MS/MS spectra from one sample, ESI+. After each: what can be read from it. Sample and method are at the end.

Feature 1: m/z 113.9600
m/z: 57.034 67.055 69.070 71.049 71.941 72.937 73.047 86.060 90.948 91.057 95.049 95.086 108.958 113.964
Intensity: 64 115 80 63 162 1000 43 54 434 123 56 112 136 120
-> Reads as inorganic or metal-containing ion. A better scan would help confirm this. (p = 0.70). Elutes at 8.7 min.

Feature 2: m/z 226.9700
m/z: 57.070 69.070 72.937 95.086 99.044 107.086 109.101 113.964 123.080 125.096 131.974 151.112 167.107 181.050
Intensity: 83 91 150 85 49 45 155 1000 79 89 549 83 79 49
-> Probably not a sample metabolite as such: iron adduct ion, FeC7H9NO2S+. (p = 0.55). Elutes at 8.7 min.

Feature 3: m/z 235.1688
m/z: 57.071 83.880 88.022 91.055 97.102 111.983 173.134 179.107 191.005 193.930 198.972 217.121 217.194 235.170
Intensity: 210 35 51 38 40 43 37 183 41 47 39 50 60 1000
label: [C4H9+] - - [C7H7+] [C7H13+] - - [C11H15O2+ loss of C4H8] - - - - - [precursor]
-> C15H23O2+; most likely C15H22O2 as [M+H]+. No structure assigned. (p = 0.82). Elutes at 8.8 min.
Possible structures for C15H22O2 [M+H]+ (probability): 3,5-Ditert-butyl-4-hydroxybenzaldehyde, CC(C)(C)c1cc(C=O)cc(C(C)(C)C)c1O 0.23; 1-(4-butoxyphenyl)-3-methylbutan-1-one, CCCCOc1ccc(C(=O)CC(C)C)cc1 0.05; not listed 0.72

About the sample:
Sample origin: Homo sapiens
MS platform: Q Exactive
Preparation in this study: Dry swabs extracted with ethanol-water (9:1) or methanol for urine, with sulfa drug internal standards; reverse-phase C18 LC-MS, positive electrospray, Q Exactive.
Extract: ethanol-water (9:1)
Method: C18 positive ESI, Q Exactive
Material: vagina
Clinical group: healthy
Dataset: Amerindians UrbanizationGradient
Repository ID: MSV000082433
